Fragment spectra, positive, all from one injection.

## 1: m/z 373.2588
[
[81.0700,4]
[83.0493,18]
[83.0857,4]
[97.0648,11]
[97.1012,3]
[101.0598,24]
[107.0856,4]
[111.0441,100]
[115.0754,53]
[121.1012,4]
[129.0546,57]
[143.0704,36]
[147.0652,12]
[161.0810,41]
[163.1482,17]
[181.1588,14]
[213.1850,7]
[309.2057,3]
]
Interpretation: Fragments with one fitting formula: 163.1482 C12H19+, 161.0810 C7H13O4+, 143.0704 C7H11O3+, 129.0546 C6H9O3+, 115.0754 C6H11O2+, 111.0441 C6H7O2+, 101.0598 C5H9O2+, 97.0648 C6H9O+, 83.0493 C5H7O+. RT 647 s.

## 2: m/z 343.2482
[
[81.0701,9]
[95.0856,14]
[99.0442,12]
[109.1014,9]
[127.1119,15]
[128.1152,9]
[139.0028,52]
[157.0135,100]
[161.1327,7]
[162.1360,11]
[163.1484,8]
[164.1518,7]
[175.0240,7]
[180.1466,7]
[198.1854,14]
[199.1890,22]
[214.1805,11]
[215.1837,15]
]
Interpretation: Fragments with one fitting formula: 163.1484 C12H19+, 127.1119 C8H15O+, 109.1014 C8H13+, 99.0442 C5H7O2+, 95.0856 C7H11+, 81.0701 C6H9+. RT 647 s.

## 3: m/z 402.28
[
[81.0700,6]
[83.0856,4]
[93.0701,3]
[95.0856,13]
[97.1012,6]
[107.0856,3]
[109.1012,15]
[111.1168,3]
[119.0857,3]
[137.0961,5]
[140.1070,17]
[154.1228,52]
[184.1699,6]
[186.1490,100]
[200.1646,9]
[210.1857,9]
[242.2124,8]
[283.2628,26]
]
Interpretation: Fragments with one fitting formula: 154.1228 C9H16NO+, 140.1070 C8H14NO+, 109.1012 C8H13+, 97.1012 C7H13+, 95.0856 C7H11+, 81.0700 C6H9+. RT 651 s.

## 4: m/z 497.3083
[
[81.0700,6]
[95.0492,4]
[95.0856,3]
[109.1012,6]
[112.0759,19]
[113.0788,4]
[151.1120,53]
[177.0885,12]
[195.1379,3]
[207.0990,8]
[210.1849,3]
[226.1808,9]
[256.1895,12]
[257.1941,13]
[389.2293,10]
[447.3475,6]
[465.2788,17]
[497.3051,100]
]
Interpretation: Fragments with one fitting formula: 151.1120 C10H15O+, 112.0759 C6H10NO+, 109.1012 C8H13+, 95.0856 C7H11+, 95.0492 C6H7O+, 81.0700 C6H9+. RT 652 s.

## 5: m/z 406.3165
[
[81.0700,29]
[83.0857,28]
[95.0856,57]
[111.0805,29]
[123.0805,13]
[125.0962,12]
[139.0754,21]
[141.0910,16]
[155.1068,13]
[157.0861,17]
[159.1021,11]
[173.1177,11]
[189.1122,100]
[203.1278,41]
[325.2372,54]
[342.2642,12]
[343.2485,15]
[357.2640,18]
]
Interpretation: Fragments with one fitting formula: 173.1177 C9H17O3+, 159.1021 C8H15O3+, 157.0861 C8H13O3+, 155.1068 C9H15O2+, 141.0910 C8H13O2+, 125.0962 C8H13O+, 123.0805 C8H11O+, 111.0805 C7H11O+, 95.0856 C7H11+, 83.0857 C6H11+, 81.0700 C6H9+. RT 653 s.

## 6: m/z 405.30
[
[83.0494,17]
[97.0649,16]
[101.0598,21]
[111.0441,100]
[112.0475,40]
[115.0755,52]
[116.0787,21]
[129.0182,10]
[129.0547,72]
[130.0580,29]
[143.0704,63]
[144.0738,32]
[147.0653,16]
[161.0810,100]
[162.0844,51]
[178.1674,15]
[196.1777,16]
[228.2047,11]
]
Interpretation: Fragments with one fitting formula: 161.0810 C7H13O4+, 147.0653 C6H11O4+, 143.0704 C7H11O3+, 129.0547 C6H9O3+, 115.0755 C6H11O2+, 111.0441 C6H7O2+, 101.0598 C5H9O2+, 97.0649 C6H9O+, 83.0494 C5H7O+. RT 657 s.

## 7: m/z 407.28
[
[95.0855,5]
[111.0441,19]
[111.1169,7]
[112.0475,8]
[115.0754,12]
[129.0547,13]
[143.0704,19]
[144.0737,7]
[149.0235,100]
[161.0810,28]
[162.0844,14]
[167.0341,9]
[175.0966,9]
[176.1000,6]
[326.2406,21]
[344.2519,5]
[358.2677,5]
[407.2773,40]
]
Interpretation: Fragments with one fitting formula: 161.0810 C7H13O4+, 143.0704 C7H11O3+, 129.0547 C6H9O3+, 115.0754 C6H11O2+, 111.1169 C8H15+, 111.0441 C6H7O2+, 95.0855 C7H11+. RT 657 s.

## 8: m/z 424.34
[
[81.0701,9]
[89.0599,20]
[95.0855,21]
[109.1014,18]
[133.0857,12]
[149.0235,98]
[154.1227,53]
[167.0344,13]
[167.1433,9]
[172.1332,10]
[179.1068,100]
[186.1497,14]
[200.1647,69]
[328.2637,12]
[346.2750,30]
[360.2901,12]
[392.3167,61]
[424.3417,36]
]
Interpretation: Fragments with one fitting formula: 172.1332 C9H18NO2+, 167.1433 C11H19O+, 154.1227 C9H16NO+, 133.0857 C6H13O3+, 109.1014 C8H13+, 95.0855 C7H11+, 89.0599 C4H9O2+, 81.0701 C6H9+. Commonly read as 89.0599 (polyethylene glycol unit), though other structures fit. RT 657 s.

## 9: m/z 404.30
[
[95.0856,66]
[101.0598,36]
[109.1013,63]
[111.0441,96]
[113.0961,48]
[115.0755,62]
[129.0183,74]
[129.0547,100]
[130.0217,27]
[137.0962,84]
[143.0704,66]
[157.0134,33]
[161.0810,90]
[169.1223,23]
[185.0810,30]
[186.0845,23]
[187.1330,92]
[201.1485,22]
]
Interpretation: Fragments with one fitting formula: 169.1223 C10H17O2+, 161.0810 C7H13O4+, 157.0134 C6H5O5+, 143.0704 C7H11O3+, 137.0962 C9H13O+, 129.0547 C6H9O3+, 129.0183 C5H5O4+, 115.0755 C6H11O2+, 113.0961 C7H13O+, 111.0441 C6H7O2+, 109.1013 C8H13+, 101.0598 C5H9O2+, 95.0856 C7H11+. RT 658 s.

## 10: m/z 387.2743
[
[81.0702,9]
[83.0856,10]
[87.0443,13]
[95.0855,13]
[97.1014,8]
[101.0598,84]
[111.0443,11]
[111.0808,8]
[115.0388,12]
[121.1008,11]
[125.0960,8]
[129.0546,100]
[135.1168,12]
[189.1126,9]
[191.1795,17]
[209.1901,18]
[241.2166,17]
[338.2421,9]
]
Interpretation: Fragments with one fitting formula: 135.1168 C10H15+, 129.0546 C6H9O3+, 125.0960 C8H13O+, 121.1008 C9H13+, 115.0388 C5H7O3+, 111.0808 C7H11O+, 111.0443 C6H7O2+, 101.0598 C5H9O2+, 97.1014 C7H13+, 95.0855 C7H11+, 87.0443 C4H7O2+, 83.0856 C6H11+, 81.0702 C6H9+. RT 661 s.

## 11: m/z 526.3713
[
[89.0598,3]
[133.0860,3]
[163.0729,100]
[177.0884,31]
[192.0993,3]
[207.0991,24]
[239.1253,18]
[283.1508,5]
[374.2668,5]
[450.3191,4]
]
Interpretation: Unknown. RT 661 s.

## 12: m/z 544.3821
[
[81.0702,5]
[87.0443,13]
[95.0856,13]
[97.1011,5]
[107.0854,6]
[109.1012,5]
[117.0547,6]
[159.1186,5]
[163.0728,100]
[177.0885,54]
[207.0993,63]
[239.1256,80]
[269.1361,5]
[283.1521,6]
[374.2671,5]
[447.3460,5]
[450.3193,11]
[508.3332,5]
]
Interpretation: Fragments with one fitting formula: 117.0547 C5H9O3+, 107.0854 C8H11+, 97.1011 C7H13+, 95.0856 C7H11+, 87.0443 C4H7O2+, 81.0702 C6H9+. RT 661 s.

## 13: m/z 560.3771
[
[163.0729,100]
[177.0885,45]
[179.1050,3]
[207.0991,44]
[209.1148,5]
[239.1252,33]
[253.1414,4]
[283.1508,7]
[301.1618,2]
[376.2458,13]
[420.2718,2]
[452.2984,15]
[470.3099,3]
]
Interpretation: No confident match or formula. RT 662 s.

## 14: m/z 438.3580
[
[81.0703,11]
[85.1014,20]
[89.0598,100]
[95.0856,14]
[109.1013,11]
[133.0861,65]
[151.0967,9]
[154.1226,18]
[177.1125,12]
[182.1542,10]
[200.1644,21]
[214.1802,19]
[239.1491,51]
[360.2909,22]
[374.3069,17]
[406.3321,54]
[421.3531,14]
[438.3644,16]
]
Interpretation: Fragments with one fitting formula: 154.1226 C9H16NO+, 151.0967 C6H15O4+, 133.0861 C6H13O3+, 109.1013 C8H13+, 95.0856 C7H11+, 89.0598 C4H9O2+, 85.1014 C6H13+, 81.0703 C6H9+. Commonly read as 133.0861 (polyethylene glycol unit), 89.0598 (polyethylene glycol unit), though other structures fit. RT 663 s.

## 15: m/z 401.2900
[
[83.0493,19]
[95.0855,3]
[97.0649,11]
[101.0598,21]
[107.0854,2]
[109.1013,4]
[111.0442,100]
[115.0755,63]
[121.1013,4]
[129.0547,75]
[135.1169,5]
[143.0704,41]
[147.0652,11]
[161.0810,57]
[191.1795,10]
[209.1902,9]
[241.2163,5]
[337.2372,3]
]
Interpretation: Fragments with one fitting formula: 161.0810 C7H13O4+, 147.0652 C6H11O4+, 143.0704 C7H11O3+, 135.1169 C10H15+, 129.0547 C6H9O3+, 115.0755 C6H11O2+, 111.0442 C6H7O2+, 101.0598 C5H9O2+, 97.0649 C6H9O+, 83.0493 C5H7O+. RT 665 s.

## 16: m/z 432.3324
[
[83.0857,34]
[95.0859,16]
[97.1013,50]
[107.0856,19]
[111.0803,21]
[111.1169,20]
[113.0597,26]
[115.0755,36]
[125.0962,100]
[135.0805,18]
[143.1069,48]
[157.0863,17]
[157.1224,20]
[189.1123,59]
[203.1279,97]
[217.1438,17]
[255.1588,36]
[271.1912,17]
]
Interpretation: Fragments with one fitting formula: 157.1224 C9H17O2+, 157.0863 C8H13O3+, 143.1069 C8H15O2+, 135.0805 C9H11O+, 125.0962 C8H13O+, 115.0755 C6H11O2+, 113.0597 C6H9O2+, 111.1169 C8H15+, 111.0803 C7H11O+, 107.0856 C8H11+, 97.1013 C7H13+, 95.0859 C7H11+, 83.0857 C6H11+. RT 668 s.

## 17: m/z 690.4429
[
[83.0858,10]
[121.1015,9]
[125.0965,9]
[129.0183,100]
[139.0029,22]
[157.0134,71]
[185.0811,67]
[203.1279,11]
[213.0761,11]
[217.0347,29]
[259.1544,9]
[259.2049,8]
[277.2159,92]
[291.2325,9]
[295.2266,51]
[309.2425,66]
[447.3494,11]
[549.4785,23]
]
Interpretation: Fragments with one fitting formula: 157.0134 C6H5O5+, 129.0183 C5H5O4+, 125.0965 C8H13O+, 121.1015 C9H13+, 83.0858 C6H11+. RT 671 s.

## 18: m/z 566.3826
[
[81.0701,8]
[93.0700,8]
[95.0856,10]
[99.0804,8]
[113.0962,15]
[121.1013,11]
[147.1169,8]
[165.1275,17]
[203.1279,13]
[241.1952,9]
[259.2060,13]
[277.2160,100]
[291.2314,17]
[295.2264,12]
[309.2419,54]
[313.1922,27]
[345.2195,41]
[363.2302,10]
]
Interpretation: Fragments with one fitting formula: 165.1275 C11H17O+, 147.1169 C11H15+, 121.1013 C9H13+, 113.0962 C7H13O+, 99.0804 C6H11O+, 95.0856 C7H11+, 93.0700 C7H9+, 81.0701 C6H9+. RT 675 s.

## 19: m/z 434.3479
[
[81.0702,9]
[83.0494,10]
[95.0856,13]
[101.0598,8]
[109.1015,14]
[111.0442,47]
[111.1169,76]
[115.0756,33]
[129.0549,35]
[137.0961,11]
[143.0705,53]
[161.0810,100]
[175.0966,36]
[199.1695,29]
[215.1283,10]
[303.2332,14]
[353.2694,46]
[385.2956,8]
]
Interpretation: Fragments with one fitting formula: 161.0810 C7H13O4+, 143.0705 C7H11O3+, 137.0961 C9H13O+, 129.0549 C6H9O3+, 115.0756 C6H11O2+, 111.1169 C8H15+, 111.0442 C6H7O2+, 109.1015 C8H13+, 101.0598 C5H9O2+, 95.0856 C7H11+, 83.0494 C5H7O+, 81.0702 C6H9+. RT 675 s.

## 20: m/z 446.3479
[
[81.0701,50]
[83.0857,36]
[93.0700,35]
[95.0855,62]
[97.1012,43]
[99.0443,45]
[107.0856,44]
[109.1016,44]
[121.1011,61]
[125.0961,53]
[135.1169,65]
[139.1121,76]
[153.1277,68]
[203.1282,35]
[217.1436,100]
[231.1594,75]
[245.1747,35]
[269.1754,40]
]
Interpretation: Fragments with one fitting formula: 153.1277 C10H17O+, 139.1121 C9H15O+, 135.1169 C10H15+, 125.0961 C8H13O+, 121.1011 C9H13+, 109.1016 C8H13+, 107.0856 C8H11+, 99.0443 C5H7O2+, 97.1012 C7H13+, 95.0855 C7H11+, 93.0700 C7H9+, 83.0857 C6H11+, 81.0701 C6H9+. RT 675 s.

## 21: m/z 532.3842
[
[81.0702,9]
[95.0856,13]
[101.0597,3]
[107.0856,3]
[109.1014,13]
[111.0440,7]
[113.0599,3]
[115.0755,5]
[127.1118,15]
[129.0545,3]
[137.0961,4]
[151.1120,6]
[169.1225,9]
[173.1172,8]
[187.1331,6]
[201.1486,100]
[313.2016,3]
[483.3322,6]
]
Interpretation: Fragments with one fitting formula: 173.1172 C9H17O3+, 169.1225 C10H17O2+, 151.1120 C10H15O+, 127.1118 C8H15O+, 115.0755 C6H11O2+, 111.0440 C6H7O2+, 109.1014 C8H13+, 95.0856 C7H11+, 81.0702 C6H9+. RT 676 s.

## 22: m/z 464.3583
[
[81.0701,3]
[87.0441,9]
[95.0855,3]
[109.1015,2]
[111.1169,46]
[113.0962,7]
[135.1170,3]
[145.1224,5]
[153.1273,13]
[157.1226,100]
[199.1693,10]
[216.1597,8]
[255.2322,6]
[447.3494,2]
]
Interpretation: Fragments with one fitting formula: 157.1226 C9H17O2+, 153.1273 C10H17O+, 145.1224 C8H17O2+, 113.0962 C7H13O+, 111.1169 C8H15+, 87.0441 C4H7O2+. RT 676 s.

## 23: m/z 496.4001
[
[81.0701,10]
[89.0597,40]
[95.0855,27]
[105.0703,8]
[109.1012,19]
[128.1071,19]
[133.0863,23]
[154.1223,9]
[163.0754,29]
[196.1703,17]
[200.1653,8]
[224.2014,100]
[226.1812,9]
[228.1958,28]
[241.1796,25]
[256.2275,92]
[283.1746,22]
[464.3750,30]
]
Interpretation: Fragments with one fitting formula: 133.0863 C6H13O3+, 128.1071 C7H14NO+, 109.1012 C8H13+, 105.0703 C8H9+, 95.0855 C7H11+, 89.0597 C4H9O2+, 81.0701 C6H9+. Commonly read as 133.0863 (polyethylene glycol unit), 89.0597 (polyethylene glycol unit), though other structures fit. RT 677 s.

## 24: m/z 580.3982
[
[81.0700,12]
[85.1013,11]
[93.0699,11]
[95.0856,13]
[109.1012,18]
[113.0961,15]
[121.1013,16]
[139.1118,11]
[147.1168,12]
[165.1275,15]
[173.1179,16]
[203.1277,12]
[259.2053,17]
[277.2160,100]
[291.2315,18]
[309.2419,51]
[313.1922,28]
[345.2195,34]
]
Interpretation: Fragments with one fitting formula: 173.1179 C9H17O3+, 165.1275 C11H17O+, 147.1168 C11H15+, 139.1118 C9H15O+, 121.1013 C9H13+, 113.0961 C7H13O+, 109.1012 C8H13+, 95.0856 C7H11+, 93.0699 C7H9+, 85.1013 C6H13+, 81.0700 C6H9+. RT 682 s.

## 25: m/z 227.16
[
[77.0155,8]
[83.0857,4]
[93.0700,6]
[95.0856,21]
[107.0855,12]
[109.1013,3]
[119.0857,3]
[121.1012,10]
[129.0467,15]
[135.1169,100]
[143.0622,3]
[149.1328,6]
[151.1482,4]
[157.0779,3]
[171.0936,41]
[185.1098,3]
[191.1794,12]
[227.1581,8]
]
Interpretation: Unassigned. RT 684 s.

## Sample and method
Source given for the study: environmental samples
Mass spectrometer: Q Exactive
Preparation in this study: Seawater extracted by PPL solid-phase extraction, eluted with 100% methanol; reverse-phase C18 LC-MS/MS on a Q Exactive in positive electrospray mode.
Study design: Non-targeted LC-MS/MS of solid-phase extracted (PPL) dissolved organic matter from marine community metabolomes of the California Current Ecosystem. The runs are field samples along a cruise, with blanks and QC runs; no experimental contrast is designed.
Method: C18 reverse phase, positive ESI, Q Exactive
Latitude and longitude as deposited: 34.85 N, 121.40 W
Title: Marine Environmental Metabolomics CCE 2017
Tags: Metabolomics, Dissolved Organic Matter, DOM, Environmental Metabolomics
